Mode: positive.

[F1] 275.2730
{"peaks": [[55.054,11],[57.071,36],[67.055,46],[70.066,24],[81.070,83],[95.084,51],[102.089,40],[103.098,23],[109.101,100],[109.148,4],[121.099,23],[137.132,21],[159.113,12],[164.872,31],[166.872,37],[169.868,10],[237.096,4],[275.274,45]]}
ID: Fragments with one fitting formula: 137.132 C10H17+, 109.101 C8H13+, 81.070 C6H9+, 67.055 C5H7+, 55.054 C4H7+.

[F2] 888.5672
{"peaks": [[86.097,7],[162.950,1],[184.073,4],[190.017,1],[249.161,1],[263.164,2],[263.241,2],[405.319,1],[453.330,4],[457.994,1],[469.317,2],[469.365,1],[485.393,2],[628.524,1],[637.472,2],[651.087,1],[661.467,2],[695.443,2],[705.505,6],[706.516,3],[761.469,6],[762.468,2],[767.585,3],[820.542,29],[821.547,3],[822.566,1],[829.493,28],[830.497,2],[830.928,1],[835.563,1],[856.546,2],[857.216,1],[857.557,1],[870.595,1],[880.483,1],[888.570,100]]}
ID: Mass differences fit C3H9N to 829.493. Fragments with one fitting formula: 86.097 C5H12N+.

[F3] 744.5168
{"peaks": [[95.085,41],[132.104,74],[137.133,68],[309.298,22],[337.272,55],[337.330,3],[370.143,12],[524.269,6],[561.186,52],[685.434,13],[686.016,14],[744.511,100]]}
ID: Best ion formula, uncertain: C40H75NO9P+.

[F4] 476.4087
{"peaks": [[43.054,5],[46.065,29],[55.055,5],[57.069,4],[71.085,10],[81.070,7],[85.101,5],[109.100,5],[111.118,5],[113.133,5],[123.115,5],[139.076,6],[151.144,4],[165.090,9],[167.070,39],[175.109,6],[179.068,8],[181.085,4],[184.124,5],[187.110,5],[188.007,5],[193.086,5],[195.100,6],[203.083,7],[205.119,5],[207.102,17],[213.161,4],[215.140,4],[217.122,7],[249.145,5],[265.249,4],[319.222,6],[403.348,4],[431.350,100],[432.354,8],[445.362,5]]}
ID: Mass differences fit C2H7N to 431.350. Tentative formulas, best first: C30H54NO3+, score 0.76. Assuming C30H54NO3+: assigned ions: 431.350 C28H47O3+, 217.122 C14H17O2+, 207.102 C12H15O3+, 195.100 C11H15O3+, 193.086 C11H13O3+, 167.070 C9H11O3+, 165.090 C10H13O2+, 139.076 C8H11O2+, 113.133 C8H17+, 111.118 C8H15+, 109.100 C8H13+, 85.101 C6H13+, 81.070 C6H9+, 71.085 C5H11+, 55.055 C4H7+, 46.065 C2H8N+, 43.054 C3H7+.

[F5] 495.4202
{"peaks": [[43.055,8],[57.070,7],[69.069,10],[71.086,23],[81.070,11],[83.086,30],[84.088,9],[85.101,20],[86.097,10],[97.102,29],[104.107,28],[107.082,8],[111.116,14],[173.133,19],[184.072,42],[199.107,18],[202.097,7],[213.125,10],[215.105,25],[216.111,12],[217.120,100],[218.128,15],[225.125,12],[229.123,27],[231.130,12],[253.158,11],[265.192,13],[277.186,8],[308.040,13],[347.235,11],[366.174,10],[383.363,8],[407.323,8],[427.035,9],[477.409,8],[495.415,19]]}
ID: Fragments with one fitting formula: 173.133 C13H17+, 111.116 C8H15+, 104.107 C5H14NO+, 97.102 C7H13+, 86.097 C5H12N+, 85.101 C6H13+, 83.086 C6H11+, 81.070 C6H9+, 71.086 C5H11+, 69.069 C5H9+, 57.070 C4H9+, 43.055 C3H7+. Possible markers: 104.107 (choline).

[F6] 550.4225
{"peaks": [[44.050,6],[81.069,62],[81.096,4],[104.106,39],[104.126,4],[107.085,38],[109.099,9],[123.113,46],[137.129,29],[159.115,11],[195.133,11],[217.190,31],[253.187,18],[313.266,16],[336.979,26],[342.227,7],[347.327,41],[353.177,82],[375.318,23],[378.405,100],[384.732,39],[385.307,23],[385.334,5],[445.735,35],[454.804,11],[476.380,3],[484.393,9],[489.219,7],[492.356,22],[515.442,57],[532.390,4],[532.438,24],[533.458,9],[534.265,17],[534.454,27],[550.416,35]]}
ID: Fragments with one fitting formula: 107.085 C8H11+, 44.050 C2H6N+.

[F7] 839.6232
{"peaks": [[86.096,18,"C5H12N+"],[167.978,2],[184.073,40,"C5H15NO4P+"],[185.074,3],[206.056,2,"C7H13NO4P+"],[387.180,2],[433.374,2],[542.325,1],[546.316,4,"C27H49NO8P+"],[550.313,3],[572.269,2],[656.553,6],[670.385,2],[684.454,1],[689.901,3],[694.404,3],[709.421,1],[723.470,1],[741.555,3],[749.550,1],[752.472,3],[755.325,1],[771.494,2],[771.543,3],[772.391,2],[780.550,25,"C44H79NO8P+ (C3H9N lost)"],[781.561,2],[794.011,4],[798.550,1],[807.565,4],[807.615,2],[808.578,4],[821.524,2],[821.588,9,"C47H84NO8P+•"],[822.594,14,"C47H85NO8P+ (NH3 lost)"],[839.623,100,"precursor"]]}
ID: Best ion formula, uncertain: C47H88N2O8P+.

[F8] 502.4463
{"peaks": [[43.055,22,"C3H7+"],[44.050,15],[57.068,6],[71.086,24,"C5H11+"],[83.084,3],[88.110,6],[95.085,4],[111.118,8],[119.085,15,"C9H11+"],[119.108,2],[133.097,8],[155.143,31,"C10H19O+"],[171.115,28],[171.145,3],[172.121,7],[184.068,6],[229.178,85,"C13H25O3+"],[232.137,6],[239.238,5,"C16H31O+"],[313.275,54,"C19H37O3+"],[361.272,22],[362.059,4],[413.338,2],[416.364,11,"C28H48O2+•"],[461.912,11],[467.403,100],[468.115,4]]}
ID: The ion is C29H60NO5+. Class: Glycerolipids.

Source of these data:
Sample origin: Homo sapiens
Instrument: 6545 Q-TOF LC/MS
Study: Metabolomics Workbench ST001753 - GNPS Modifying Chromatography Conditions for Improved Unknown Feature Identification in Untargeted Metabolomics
